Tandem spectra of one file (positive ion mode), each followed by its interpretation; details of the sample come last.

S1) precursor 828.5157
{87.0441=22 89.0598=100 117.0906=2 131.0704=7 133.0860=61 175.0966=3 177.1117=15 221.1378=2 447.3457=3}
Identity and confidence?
Small ions: 133.0860 C6H13O3+, 131.0704 C6H11O3+, 89.0598 C4H9O2+, 87.0441 C4H7O2+. Often a marker: 133.0860 (polyethylene glycol unit), 89.0598 (polyethylene glycol unit); isomers are possible. Eluted at 315 s.

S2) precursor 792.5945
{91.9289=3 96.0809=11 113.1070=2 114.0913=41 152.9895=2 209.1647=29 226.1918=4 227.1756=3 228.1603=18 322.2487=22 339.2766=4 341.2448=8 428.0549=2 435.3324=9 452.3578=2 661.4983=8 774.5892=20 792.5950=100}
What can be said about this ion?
Small ions: 114.0913 C6H12NO+, 113.1070 C6H13N2+, 96.0809 C6H10N+. Eluted at 330 s.

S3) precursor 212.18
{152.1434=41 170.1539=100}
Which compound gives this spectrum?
No annotation. Eluted at 331 s.

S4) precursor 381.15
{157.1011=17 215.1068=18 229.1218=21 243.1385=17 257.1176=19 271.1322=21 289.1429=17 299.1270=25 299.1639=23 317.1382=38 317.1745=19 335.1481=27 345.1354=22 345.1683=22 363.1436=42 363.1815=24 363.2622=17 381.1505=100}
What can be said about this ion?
Small ions: 157.1011 C12H13+. Eluted at 334 s.

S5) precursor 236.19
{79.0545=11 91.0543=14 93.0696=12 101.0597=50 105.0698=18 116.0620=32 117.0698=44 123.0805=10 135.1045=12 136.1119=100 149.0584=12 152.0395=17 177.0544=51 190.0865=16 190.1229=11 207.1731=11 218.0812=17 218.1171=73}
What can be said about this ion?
Not annotated. Eluted at 328 s.

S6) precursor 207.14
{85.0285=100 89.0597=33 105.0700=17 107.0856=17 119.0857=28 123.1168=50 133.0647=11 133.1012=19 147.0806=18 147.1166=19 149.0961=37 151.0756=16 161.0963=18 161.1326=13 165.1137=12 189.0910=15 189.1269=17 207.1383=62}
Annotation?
Small ions: 161.1326 C12H17+, 119.0857 C9H11+, 107.0856 C8H11+, 105.0700 C8H9+, 89.0597 C4H9O2+, 85.0285 C4H5O2+. Often a marker: 89.0597 (polyethylene glycol unit); isomers are possible. Eluted at 317 s.

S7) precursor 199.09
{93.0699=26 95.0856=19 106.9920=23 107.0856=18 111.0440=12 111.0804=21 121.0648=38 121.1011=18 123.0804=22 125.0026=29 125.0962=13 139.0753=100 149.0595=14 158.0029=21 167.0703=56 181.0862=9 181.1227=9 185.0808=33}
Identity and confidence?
Small ions: 125.0962 C8H13O+, 123.0804 C8H11O+, 121.1011 C9H13+, 121.0648 C8H9O+, 111.0804 C7H11O+, 107.0856 C8H11+, 95.0856 C7H11+, 93.0699 C7H9+. Eluted at 316 s.

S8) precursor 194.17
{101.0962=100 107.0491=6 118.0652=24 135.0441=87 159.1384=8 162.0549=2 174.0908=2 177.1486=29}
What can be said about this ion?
No confident match or formula. Eluted at 335 s.

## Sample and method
Source given for the study: environmental samples
Mass spectrometer: Q Exactive
Setting: coral reef
Material: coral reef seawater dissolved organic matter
Extract: PPL solid phase extraction
Data set: Coral Reef DOM - HRAMP
Tags: Coral reef, DOM, Dissolved Organic Matter, Environmental Metabolomics
MassIVE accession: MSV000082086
